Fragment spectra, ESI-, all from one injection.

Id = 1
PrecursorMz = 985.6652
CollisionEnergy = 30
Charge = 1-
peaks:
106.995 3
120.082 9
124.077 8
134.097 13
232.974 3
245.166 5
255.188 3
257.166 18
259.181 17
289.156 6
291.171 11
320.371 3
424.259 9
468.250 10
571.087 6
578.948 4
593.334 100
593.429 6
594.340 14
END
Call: No confident formula. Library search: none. Eluted at 741 s.

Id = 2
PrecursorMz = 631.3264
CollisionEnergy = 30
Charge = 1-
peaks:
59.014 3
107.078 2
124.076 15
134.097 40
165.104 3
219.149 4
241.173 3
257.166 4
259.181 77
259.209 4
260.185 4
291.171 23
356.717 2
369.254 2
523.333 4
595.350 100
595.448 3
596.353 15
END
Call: [M+Cl]- of C33H48N4O6; best candidate, uncertain: Stercobilinogen, CCC1C(=O)NC(Cc2[nH]c(Cc3[nH]c(CC4NC(=O)C(C)C4CC)c(C)c3CCC(=O)O)c(CCC(=O)O)c2C)C1C. This ion alone may not settle the call. Eluted at 744 s.
Assigned peaks: 595.350 C33H47N4O6- (loss of HCl) | 291.171 C16H23N2O3- | 259.181 C16H23N2O- | 219.149 C13H19N2O- | 134.097 C9H12N- | 124.076 C7H10NO-

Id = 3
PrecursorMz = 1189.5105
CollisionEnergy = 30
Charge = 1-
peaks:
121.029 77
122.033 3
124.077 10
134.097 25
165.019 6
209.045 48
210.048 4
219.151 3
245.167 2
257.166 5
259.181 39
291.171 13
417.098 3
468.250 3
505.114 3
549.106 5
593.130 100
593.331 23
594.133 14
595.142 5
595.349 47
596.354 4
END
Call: No confident formula. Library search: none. Eluted at 744 s.

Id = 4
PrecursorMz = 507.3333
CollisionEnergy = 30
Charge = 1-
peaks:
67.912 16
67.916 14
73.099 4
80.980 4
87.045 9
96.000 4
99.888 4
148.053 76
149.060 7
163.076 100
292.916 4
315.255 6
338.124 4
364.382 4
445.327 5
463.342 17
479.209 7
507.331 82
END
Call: Likely formula C27H44O5 ([M+CH3COO]-, ion C29H47O7-). This ion alone may not settle the call. Eluted at 749 s.
Assigned peaks: 507.331 C29H47O7- precursor | 463.342 C28H47O5- (loss of CO2) | 163.076 C10H11O2- | 149.060 C9H9O2- | 148.053 C9H8O2-• | 87.045 C4H7O2-

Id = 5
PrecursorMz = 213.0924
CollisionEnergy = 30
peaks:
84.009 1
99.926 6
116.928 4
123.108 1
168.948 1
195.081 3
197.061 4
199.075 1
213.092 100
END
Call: Mass differences fit H2O to 195.081. No confident formula. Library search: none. Eluted at 751 s.

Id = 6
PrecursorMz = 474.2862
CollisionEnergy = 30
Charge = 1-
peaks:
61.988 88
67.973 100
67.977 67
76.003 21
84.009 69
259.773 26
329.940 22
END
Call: Best ion formula, uncertain: C27H40NO6-. Much of the strong signal is not assigned to this ion. Eluted at 753 s.

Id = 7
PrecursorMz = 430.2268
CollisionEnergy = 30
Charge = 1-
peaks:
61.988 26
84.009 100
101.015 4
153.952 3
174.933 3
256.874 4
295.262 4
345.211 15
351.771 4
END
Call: Candidate ion formulas, none certain: C21H36NO6S- 0.61. If C21H36NO6S-: fragments: 345.211 C18H33O4S-, 84.009 C3H2NO2-. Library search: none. Eluted at 764 s.

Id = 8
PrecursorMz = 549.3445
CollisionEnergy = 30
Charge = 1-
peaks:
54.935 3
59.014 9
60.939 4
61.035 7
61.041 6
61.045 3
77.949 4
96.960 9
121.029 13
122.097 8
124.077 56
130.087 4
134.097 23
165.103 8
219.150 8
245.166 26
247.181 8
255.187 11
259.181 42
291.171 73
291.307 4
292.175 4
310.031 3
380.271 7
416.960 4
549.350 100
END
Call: Candidate ion formulas, none certain: C32H45N4O4- 0.34. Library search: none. The spectrum may be mixed. Eluted at 771 s.

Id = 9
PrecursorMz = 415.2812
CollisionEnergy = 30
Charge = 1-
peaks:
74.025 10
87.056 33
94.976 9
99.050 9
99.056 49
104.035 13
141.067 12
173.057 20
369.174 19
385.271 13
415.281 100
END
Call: Likely formula C21H40N2O6 ([M-H]-, ion C21H39N2O6-). A better scan would help confirm this. Eluted at 787 s.
Chance of each structure for C21H40N2O6 [M-H]-: 0.13 CCCCCCCCCCCCCC(O)CC(=O)NCC(=O)NC(CO)C(=O)O (in silico) | 0.03 CC(C)CCCCCCCCCCC(O)CC(=O)NCC(=O)NC(CO)C(=O)O (in silico) | 0.84 not listed
Assigned peaks: 415.281 C21H39N2O6- precursor | 385.271 C20H37N2O5- (loss of CH2O) | 173.057 C6H9N2O4- | 141.067 C6H9N2O2- | 104.035 C3H6NO3- | 99.056 C4H7N2O- | 87.056 C3H7N2O- | 74.025 C2H4NO2-

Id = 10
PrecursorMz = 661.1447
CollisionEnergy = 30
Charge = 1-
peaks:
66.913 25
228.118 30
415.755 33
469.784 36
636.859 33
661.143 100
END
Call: Likely inorganic or metal-containing ion. Eluted at 815 s.

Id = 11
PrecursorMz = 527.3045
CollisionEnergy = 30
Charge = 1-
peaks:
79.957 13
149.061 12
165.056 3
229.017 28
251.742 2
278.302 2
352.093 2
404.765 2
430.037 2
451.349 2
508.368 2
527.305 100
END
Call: Best ion formula, uncertain: C28H47O7S-. This ion alone may not settle the call. Eluted at 837 s.
Assigned peaks: 527.305 C28H47O7S- precursor | 229.017 C9H9O5S- | 165.056 C9H9O3- | 149.061 C9H9O2-

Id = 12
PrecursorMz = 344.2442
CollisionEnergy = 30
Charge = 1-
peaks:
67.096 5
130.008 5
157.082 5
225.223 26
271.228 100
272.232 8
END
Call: Best ion formula, uncertain: C18H34NO5-. Eluted at 866 s.
Assigned peaks: 271.228 C16H31O3- (loss of C2H3NO2) | 225.223 C15H29O-

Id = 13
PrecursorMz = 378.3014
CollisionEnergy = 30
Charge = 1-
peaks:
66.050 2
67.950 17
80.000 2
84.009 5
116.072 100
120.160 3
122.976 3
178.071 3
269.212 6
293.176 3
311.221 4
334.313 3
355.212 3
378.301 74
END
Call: Tentatively the lipid FA 18:2 amide of valine (C23H41NO3, [M-H]-). Eluted at 871 s.
Assigned peaks: 378.301 C23H40NO3- precursor | 269.212 C16H29O3- | 116.072 C5H10NO2- | 84.009 C3H2NO2-

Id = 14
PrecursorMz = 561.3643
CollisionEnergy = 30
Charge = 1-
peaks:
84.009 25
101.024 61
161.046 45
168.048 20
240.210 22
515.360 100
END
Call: No confident formula. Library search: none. Eluted at 894 s.

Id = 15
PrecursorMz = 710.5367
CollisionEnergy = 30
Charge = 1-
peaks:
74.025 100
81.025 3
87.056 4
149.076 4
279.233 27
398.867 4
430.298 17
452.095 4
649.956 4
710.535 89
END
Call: [M-H]- of C44H73NO6; a weak lead is CCCCCC=CCC=CCCCCCCCC(=O)OC1CCC2(C)C(CCC3C2CC(O)C2(C)C(C(C)CCC(=O)NCC(=O)O)CCC32)C1 or something close to it. Eluted at 927 s.
Chance of each structure for C44H73NO6 [M-H]-: 0.65 CCCCCC=CCC=CCCCCCCCC(=O)OC1CCC2(C)C(CCC3C2CC(O)C2(C)C(C(C)CCC(=O)NCC(=O)O)CCC32)C1 | 0.35 not listed
Assigned peaks: 710.535 C44H72NO6- precursor | 279.233 C18H31O2- | 74.025 C2H4NO2-

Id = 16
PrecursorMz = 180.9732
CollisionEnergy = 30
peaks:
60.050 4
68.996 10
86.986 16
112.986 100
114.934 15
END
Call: Likely inorganic or metal-containing ion. Eluted at 1080 s.

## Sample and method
Instrument: Thermo Scientific Q Exactive Plus
